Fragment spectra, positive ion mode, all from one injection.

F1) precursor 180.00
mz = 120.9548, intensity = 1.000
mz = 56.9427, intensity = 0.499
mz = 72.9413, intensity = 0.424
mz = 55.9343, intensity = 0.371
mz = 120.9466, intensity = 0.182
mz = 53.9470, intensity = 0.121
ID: Likely inorganic or metal-containing ion. Confidence 0.80. RT 1199 s.

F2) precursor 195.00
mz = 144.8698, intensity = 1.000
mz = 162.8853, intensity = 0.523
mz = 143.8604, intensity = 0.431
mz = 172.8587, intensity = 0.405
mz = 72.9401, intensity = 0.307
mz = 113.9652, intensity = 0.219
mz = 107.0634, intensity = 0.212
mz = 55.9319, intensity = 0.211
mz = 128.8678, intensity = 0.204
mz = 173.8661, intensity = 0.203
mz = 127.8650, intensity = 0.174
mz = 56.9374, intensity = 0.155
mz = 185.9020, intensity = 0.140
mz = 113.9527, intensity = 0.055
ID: Likely inorganic or metal-containing ion. Confidence 0.80. RT 1199 s.

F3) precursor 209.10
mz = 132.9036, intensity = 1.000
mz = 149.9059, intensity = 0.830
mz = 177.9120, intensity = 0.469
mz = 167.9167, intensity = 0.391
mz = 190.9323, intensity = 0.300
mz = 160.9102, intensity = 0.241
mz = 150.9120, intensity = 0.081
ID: Likely inorganic or metal-containing ion. Confidence 0.80. RT 1200 s.

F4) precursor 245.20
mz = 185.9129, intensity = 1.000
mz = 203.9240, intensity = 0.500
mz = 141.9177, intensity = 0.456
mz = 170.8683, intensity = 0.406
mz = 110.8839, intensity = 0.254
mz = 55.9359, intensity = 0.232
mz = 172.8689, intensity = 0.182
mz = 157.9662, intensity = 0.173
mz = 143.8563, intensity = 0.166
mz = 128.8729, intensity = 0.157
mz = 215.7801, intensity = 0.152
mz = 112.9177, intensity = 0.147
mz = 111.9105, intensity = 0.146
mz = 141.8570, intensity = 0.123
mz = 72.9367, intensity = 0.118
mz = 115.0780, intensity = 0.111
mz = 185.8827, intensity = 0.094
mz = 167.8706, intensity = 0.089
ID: Likely inorganic or metal-containing ion. This scan alone may not settle the call. Confidence 0.78. RT 1200 s.

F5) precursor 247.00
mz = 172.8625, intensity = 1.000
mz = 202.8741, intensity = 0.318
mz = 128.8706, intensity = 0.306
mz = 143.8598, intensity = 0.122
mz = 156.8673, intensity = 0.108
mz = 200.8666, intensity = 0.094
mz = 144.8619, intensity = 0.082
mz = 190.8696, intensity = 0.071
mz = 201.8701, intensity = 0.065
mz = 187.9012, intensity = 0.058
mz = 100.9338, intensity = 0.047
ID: Likely inorganic or metal-containing ion. Confidence 0.80. RT 1200 s.

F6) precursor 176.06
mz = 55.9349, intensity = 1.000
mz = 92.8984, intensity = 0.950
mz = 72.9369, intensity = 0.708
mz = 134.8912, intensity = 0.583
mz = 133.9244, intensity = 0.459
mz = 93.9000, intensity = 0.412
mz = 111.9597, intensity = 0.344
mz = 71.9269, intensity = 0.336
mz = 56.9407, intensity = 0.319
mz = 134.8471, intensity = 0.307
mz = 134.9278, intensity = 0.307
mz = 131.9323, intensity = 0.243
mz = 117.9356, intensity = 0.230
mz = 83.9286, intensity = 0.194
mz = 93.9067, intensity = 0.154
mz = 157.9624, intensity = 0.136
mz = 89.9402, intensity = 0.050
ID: Likely inorganic or metal-containing ion. Confidence 0.80. RT 1200 s.

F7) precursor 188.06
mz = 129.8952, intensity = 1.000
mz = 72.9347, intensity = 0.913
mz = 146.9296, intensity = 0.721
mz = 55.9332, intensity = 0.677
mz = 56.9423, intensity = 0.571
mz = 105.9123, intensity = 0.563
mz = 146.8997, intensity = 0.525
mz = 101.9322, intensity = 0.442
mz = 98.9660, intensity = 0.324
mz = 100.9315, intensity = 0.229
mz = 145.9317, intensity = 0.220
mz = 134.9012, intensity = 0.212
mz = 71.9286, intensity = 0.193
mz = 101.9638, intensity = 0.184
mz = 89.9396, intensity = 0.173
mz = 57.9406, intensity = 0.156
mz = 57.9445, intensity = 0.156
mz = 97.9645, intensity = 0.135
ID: Likely inorganic or metal-containing ion. This scan alone may not settle the call. Confidence 0.78. RT 1200 s.

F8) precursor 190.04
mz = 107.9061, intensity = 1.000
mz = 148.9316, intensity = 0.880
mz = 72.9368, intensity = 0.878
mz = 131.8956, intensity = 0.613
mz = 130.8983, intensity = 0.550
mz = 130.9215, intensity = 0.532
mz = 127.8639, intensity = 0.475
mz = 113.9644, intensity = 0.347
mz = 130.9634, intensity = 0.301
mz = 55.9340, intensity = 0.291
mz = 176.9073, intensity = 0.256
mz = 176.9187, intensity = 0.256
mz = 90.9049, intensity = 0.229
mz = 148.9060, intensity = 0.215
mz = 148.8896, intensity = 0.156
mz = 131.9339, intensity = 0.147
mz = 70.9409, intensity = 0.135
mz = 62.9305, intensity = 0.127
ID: Likely inorganic or metal-containing ion. Confidence 0.80. RT 1200 s.

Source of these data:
Organism: Mus musculus
Mass spectrometer: ABI Sciex 5600 TripleTOF
This injection: genotype: wild type; material: serum; treatment: untreated control; chromatography: Reversed phase; ACQUITY UPLC BEH C18 (100 x 2.1mm,1.7um)
Data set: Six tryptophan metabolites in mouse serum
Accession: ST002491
